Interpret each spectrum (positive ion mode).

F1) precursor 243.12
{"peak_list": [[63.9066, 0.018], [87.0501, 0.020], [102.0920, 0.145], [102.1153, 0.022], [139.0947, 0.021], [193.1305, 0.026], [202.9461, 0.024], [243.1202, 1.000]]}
No confident match or formula. It comes off at 135 s.

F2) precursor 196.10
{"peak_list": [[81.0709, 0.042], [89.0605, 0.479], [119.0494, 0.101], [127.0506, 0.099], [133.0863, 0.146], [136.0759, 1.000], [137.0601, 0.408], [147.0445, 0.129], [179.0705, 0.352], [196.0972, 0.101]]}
By mass alone: 89.0605 C4H9O2+. Commonly read as 89.0605 (polyethylene glycol unit), though other structures fit. It comes off at 140 s.

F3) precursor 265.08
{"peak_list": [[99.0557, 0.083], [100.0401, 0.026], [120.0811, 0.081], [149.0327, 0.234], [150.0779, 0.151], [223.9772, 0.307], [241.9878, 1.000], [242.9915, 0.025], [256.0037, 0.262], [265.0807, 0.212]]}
By mass alone: 99.0557 C4H7N2O+. It comes off at 159 s.

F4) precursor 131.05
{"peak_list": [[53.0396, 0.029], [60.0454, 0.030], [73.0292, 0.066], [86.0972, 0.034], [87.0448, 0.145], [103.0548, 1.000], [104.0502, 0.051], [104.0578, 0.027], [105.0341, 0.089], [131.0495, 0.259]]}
By mass alone: 103.0548 C8H7+. It comes off at 170 s.

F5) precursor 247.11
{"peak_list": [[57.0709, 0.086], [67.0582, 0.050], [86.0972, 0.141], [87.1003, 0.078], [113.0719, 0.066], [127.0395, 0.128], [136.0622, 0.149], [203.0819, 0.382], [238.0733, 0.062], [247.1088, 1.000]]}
By mass alone: 113.0719 C5H9N2O+, 86.0972 C5H12N+, 57.0709 C4H9+. Commonly read as 86.0972 (leucine or isoleucine immonium), though other structures fit. It comes off at 195 s.

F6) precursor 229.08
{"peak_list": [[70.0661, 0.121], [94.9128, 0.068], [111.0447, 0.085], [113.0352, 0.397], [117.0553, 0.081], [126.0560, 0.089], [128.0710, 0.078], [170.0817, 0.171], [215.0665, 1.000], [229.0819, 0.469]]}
By mass alone: 117.0553 C5H9O3+, 70.0661 C4H8N+. It comes off at 197 s.

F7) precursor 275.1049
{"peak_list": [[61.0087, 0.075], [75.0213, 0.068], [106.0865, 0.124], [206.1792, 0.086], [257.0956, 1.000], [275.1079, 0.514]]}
By mass alone: 106.0865 C4H12NO2+. It comes off at 199 s.

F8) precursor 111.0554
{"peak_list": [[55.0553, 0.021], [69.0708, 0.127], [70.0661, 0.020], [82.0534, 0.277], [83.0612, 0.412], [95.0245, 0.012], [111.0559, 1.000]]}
By mass alone: 83.0612 C4H7N2+. It comes off at 215 s.

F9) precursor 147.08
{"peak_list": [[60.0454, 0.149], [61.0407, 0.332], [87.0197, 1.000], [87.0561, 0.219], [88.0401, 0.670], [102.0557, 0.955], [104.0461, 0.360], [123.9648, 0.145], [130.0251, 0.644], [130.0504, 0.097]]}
Not annotated. It comes off at 225 s.

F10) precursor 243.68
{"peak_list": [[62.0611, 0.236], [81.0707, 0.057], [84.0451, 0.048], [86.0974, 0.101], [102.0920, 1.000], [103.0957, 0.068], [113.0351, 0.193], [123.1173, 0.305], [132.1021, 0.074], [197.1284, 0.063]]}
No confident match or formula. It comes off at 301 s.

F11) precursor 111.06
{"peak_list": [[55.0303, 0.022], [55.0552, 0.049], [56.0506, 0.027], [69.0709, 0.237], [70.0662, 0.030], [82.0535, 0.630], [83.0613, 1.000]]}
No annotation. It comes off at 310 s.

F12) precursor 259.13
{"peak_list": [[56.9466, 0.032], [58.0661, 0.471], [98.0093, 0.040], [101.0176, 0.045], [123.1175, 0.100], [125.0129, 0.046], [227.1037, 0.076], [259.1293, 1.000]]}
By mass alone: 123.1175 C9H15+, 58.0661 C3H8N+. It comes off at 316 s.

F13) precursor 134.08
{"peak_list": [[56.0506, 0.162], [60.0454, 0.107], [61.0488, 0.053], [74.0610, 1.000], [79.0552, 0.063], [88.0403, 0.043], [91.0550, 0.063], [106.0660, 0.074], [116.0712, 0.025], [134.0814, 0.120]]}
By mass alone: 60.0454 C2H6NO+. It comes off at 330 s.

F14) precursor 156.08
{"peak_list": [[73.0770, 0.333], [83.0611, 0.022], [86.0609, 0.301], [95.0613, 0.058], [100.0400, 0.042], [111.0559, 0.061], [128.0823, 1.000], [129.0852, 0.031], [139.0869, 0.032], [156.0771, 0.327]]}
No confident match or formula. It comes off at 337 s.

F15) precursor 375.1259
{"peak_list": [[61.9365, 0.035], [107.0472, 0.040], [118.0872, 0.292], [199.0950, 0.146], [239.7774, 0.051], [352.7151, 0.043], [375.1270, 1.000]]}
By mass alone: 118.0872 C5H12NO2+. It comes off at 395 s.

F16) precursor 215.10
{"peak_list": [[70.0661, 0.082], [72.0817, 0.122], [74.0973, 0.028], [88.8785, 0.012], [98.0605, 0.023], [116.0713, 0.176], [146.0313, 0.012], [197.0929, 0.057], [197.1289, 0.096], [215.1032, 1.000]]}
By mass alone: 116.0713 C5H10NO2+, 74.0973 C4H12N+, 72.0817 C4H10N+, 70.0661 C4H8N+. Commonly read as 70.0661 (proline immonium), though other structures fit. It comes off at 397 s.

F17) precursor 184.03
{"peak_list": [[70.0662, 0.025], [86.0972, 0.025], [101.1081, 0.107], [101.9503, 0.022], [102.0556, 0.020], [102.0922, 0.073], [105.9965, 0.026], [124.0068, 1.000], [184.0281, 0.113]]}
No confident match or formula. It comes off at 399 s.

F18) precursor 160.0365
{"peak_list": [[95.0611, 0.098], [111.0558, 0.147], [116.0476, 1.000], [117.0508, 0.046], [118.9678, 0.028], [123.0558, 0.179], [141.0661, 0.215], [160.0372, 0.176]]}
Unassigned. It comes off at 450 s.

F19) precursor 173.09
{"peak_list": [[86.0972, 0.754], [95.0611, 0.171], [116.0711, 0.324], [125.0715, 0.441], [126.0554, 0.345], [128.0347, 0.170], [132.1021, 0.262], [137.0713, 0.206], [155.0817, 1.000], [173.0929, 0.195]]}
Unknown. It comes off at 453 s.

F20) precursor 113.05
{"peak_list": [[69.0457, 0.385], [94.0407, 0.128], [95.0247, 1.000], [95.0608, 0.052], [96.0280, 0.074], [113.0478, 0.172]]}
No confident match or formula. It comes off at 462 s.

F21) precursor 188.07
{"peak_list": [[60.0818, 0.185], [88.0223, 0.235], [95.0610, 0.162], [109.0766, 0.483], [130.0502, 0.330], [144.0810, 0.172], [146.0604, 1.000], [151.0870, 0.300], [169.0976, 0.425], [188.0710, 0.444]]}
By mass alone: 144.0810 C10H10N+, 109.0766 C6H9N2+, 95.0610 C5H7N2+, 60.0818 C3H10N+. It comes off at 504 s.

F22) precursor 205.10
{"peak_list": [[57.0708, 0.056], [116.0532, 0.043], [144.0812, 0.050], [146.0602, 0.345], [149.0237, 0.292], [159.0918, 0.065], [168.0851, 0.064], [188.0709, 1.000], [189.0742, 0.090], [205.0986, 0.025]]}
By mass alone: 57.0708 C4H9+. It comes off at 505 s.

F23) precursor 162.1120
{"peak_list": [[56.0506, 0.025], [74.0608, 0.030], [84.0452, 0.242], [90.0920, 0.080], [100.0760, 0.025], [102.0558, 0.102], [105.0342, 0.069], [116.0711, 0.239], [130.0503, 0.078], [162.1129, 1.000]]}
By mass alone: 116.0711 C5H10NO2+, 102.0558 C4H8NO2+, 90.0920 C4H12NO+, 74.0608 C3H8NO+, 56.0506 C3H6N+. It comes off at 506 s.

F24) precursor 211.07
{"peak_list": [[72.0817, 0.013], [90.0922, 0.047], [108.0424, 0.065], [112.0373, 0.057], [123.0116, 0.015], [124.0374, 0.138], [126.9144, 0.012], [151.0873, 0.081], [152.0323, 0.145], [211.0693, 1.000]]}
By mass alone: 72.0817 C4H10N+. It comes off at 515 s.

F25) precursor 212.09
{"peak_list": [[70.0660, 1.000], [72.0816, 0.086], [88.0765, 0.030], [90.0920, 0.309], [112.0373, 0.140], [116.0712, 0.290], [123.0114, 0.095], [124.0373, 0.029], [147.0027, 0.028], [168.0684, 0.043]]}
By mass alone: 116.0712 C5H10NO2+, 90.0920 C4H12NO+, 72.0816 C4H10N+, 70.0660 C4H8N+. Commonly read as 70.0660 (proline immonium), though other structures fit. It comes off at 521 s.

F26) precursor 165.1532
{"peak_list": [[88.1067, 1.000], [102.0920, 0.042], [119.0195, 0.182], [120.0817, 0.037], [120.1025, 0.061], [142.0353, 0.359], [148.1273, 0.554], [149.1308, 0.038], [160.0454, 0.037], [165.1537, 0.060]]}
Unknown. It comes off at 525 s.

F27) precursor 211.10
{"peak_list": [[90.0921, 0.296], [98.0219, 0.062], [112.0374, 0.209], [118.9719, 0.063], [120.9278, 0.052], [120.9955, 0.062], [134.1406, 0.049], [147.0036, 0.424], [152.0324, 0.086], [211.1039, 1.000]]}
Unknown. It comes off at 526 s.

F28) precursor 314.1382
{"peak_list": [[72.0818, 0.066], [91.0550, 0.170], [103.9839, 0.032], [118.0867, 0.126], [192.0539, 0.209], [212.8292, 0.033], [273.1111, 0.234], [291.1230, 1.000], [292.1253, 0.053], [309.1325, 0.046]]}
By mass alone: 118.0867 C5H12NO2+, 91.0550 C7H7+, 72.0818 C4H10N+. Commonly read as 91.0550 (benzyl or tropylium), though other structures fit. It comes off at 540 s.

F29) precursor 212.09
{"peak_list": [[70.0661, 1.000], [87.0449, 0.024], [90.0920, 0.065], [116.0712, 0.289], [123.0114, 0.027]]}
By mass alone: 116.0712 C5H10NO2+, 90.0920 C4H12NO+, 70.0661 C4H8N+. Commonly read as 70.0661 (proline immonium), though other structures fit. It comes off at 573 s.

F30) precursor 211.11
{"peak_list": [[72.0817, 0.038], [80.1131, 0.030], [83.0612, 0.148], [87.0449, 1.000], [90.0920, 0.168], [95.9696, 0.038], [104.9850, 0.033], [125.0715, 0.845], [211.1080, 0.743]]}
By mass alone: 90.0920 C4H12NO+, 87.0449 C4H7O2+, 83.0612 C4H7N2+. It comes off at 579 s.

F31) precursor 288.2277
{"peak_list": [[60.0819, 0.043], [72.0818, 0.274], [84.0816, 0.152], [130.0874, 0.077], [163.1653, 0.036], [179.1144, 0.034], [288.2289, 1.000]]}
By mass alone: 130.0874 C6H12NO2+, 84.0816 C5H10N+, 72.0818 C4H10N+, 60.0819 C3H10N+. Commonly read as 84.0816 (lysine or pipecolate immonium), though other structures fit. It comes off at 589 s.

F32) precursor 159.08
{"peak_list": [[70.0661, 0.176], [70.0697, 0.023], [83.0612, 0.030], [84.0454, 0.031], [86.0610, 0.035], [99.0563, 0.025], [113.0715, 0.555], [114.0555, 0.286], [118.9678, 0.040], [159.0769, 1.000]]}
No confident match or formula. It comes off at 675 s.

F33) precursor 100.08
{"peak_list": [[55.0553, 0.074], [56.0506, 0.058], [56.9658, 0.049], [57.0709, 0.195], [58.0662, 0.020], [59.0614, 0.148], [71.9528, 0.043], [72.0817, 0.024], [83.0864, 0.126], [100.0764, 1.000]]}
No confident match or formula. It comes off at 685 s.

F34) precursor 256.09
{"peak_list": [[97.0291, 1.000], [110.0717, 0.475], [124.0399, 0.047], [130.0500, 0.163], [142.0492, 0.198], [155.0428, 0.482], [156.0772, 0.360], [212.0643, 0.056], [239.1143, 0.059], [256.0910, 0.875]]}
By mass alone: 156.0772 C6H10N3O2+, 130.0500 C5H8NO3+, 110.0717 C5H8N3+, 97.0291 C5H5O2+. Commonly read as 110.0717 (histidine immonium), though other structures fit. It comes off at 689 s.

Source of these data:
Mass spectrometer: Q Exactive
Preparation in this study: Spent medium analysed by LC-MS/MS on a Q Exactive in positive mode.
Sample metadata: treatment: no bacteria (control); method: Q Exactive, positive mode, LC-MS/MS; material: spent medium; run type: medium control
Data set: Avena isolates exudates uptake
Tags: Avena, isolates, exudates, uptake
Repository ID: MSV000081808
